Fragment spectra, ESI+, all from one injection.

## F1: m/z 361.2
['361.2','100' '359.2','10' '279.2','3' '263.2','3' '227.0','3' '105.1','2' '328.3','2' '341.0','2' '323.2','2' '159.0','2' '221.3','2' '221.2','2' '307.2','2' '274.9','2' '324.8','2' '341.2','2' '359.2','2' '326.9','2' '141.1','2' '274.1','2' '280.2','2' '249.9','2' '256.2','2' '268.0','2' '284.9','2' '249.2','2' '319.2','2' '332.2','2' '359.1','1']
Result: Ion formula probably C22H33O4+. This ion alone may not settle the call. Eluted at 6.6 min.

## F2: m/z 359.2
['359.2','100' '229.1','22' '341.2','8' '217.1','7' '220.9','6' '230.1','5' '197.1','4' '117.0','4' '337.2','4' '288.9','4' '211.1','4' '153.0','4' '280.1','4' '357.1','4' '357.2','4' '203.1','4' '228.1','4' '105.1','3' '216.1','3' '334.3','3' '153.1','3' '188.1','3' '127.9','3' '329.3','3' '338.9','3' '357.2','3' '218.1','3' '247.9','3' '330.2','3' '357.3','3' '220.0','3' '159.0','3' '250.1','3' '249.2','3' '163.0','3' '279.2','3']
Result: Ion formula probably C20H32NaO4+. This ion alone may not settle the call. Eluted at 7.0 min.

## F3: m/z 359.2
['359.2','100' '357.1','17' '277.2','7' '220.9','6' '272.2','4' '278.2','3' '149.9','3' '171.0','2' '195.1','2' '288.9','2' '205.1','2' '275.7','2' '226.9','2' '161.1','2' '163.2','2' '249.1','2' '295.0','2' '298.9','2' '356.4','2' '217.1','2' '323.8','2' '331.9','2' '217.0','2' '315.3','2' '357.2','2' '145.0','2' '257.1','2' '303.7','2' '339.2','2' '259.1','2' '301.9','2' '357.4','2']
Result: Ion formula probably C20H32NaO4+. This scan alone may not settle the call. Eluted at 7.3 min.

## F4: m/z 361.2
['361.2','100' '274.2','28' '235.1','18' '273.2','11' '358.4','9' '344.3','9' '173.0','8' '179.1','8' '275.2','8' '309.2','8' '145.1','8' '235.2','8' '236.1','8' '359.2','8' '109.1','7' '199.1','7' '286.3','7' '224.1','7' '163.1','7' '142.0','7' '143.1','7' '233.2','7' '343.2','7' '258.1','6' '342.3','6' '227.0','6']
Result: C20H34NaO4+; most likely C20H34O4 as [M+Na]+. No structure assigned. This scan alone may not settle the call. Estimated probability 0.70. Eluted at 7.8 min.

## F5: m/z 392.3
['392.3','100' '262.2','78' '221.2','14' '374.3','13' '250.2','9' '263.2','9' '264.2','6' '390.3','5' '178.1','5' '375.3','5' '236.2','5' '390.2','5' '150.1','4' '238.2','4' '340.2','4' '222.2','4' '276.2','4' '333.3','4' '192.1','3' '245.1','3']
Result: Ion formula probably C24H42NO3+. Estimated probability 0.58. Eluted at 7.9 min.
Candidates for C24H41NO3 [M+H]+, with the chance of each: 2-[(E)-N-hydroxy-C-nonylcarbonimidoyl]-5-octoxyphenol, CCCCCCCCCC(=NO)c1ccc(OCCCCCCCC)cc1O 15%; something else 85%

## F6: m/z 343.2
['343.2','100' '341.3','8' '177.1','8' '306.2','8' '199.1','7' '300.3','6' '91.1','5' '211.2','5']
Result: Ion formula probably C22H31O3+. This scan alone may not settle the call. Eluted at 7.9 min.

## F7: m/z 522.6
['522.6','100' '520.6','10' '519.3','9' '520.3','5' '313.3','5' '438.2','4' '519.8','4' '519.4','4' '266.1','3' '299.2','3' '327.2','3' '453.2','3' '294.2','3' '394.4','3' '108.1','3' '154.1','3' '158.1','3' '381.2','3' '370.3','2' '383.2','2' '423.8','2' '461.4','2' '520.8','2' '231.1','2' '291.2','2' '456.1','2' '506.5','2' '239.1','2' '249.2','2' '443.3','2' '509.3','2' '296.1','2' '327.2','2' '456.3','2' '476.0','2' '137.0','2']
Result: Ion formula probably C36H76N+. Eluted at 8.4 min.

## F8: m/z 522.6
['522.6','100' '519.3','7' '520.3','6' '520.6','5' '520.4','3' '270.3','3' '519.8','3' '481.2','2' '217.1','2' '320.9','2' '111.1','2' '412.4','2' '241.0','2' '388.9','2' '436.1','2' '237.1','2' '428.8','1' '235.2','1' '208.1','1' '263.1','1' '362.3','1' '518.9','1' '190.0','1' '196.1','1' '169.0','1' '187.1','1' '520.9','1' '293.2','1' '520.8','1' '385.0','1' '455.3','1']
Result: Ion formula probably C36H76N+. This scan alone may not settle the call. Eluted at 8.5 min.

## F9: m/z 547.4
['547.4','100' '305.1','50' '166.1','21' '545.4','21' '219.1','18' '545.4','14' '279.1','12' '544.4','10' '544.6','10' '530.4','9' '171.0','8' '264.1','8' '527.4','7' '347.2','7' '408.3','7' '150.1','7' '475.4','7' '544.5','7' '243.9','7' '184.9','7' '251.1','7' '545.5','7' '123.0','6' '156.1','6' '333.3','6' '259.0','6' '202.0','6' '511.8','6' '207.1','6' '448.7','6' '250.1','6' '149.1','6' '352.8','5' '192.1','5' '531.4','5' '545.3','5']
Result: Ion formula probably C33H55O6+. This scan alone may not settle the call. Eluted at 8.9 min.

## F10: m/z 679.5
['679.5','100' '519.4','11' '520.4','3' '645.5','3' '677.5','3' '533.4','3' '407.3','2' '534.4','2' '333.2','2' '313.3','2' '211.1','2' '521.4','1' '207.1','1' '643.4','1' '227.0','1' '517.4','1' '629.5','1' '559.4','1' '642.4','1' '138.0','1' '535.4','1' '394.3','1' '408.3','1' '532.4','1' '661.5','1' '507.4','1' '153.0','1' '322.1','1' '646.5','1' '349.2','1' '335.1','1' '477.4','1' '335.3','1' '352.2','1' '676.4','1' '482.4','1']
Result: Ion formula probably C37H68NaO9+. Estimated probability 0.56. Eluted at 9.0 min.

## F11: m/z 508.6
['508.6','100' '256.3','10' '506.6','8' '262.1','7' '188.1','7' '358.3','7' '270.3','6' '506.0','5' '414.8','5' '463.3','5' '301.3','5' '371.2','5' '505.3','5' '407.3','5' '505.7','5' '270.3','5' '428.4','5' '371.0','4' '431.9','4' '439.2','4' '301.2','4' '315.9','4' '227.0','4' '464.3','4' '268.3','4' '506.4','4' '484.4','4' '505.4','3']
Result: Ion formula probably C35H74N+. Eluted at 9.1 min.

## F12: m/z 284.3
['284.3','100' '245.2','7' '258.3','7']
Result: Ion formula C18H38NO+; adduct and structure open. This scan alone may not settle the call. Eluted at 9.3 min.

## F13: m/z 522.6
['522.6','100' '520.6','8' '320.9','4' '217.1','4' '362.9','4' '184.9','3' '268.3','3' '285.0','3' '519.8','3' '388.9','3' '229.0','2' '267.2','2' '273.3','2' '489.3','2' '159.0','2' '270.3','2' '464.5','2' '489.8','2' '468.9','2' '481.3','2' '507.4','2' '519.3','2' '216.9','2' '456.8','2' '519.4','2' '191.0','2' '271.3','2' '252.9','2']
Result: Ion formula probably C36H76N+. Eluted at 9.5 min.

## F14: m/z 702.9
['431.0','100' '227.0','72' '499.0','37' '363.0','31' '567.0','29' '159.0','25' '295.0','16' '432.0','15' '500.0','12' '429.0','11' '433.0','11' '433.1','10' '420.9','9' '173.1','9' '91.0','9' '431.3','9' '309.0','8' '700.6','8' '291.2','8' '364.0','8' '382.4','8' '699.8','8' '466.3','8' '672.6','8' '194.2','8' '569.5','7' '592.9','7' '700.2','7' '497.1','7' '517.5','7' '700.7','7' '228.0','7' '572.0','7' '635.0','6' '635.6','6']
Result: Reads as salt cluster ion (C10H6O16F6Na9+). This scan alone may not settle the call. Estimated probability 0.89. Eluted at 9.6 min.

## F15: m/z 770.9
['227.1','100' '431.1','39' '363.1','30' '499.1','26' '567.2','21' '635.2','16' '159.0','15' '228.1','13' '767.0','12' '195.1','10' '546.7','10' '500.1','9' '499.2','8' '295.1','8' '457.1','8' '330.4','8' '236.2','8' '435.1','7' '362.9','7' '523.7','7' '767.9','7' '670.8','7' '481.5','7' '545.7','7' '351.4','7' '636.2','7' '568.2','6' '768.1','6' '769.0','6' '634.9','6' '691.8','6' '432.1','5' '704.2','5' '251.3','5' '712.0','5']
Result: Reads as salt cluster ion (C11H7O18F6Na10+). This scan alone may not settle the call. Estimated probability 0.88. Eluted at 9.7 min.

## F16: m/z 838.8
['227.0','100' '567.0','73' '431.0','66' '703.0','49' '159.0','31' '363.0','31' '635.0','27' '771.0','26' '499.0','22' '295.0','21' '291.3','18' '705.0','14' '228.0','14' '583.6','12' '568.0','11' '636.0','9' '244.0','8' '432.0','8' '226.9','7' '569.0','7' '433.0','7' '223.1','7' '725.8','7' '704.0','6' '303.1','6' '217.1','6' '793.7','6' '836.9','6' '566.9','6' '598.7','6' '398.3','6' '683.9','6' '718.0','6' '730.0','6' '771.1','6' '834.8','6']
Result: Reads as salt cluster ion (C12H8O20F6Na11+). This scan alone may not settle the call. Estimated probability 0.72. Eluted at 9.7 min.

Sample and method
Sample origin: Cyanobacteria
Acquired on: maXis
Preparation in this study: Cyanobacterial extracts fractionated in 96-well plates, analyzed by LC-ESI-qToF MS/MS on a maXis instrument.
This injection: method: LC-ESI-qToF MS/MS, maXis
Title: Cyanobacteria
MassIVE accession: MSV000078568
